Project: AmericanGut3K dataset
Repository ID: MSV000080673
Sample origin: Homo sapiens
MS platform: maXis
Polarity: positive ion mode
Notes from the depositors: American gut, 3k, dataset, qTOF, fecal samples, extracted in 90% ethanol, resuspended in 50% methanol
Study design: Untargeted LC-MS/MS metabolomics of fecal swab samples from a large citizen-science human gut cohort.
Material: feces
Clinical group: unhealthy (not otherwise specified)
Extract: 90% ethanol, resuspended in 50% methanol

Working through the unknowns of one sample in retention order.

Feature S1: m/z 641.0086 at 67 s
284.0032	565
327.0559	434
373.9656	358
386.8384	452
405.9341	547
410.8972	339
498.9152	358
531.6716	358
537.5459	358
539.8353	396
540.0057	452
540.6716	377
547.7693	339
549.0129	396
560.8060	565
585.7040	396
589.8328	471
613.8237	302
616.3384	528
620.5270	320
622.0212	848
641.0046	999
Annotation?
Likely inorganic or metal-containing ion. (p = 0.65)

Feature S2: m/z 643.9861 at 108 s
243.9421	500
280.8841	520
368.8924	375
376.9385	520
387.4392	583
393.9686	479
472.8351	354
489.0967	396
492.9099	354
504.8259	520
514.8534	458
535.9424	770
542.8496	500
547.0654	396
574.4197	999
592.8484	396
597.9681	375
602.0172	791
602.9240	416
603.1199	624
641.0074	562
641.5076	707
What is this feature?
Likely inorganic or metal-containing ion. (p = 0.65)

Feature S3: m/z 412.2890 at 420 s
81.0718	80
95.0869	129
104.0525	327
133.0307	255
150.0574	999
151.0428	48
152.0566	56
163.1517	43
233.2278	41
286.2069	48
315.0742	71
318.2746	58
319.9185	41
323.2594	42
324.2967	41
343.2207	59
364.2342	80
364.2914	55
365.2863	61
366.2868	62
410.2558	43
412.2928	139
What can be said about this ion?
Likely the lipid FA 18:2 amide of methionine (C23H41NO3S, [M+H]+). (p = 0.74).
Peak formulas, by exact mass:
m/z 151.0428 C5H11O3S+
m/z 150.0574 C5H12NO2S+
m/z 133.0307 C5H9O2S+
m/z 104.0525 C4H10NS+

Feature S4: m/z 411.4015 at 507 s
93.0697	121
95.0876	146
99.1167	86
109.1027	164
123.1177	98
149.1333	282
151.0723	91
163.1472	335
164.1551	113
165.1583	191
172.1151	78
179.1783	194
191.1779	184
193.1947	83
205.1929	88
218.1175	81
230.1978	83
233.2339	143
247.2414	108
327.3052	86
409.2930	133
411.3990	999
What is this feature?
By mass alone: 99.1167 C7H15+, 93.0697 C7H9+. Formula: undetermined. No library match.
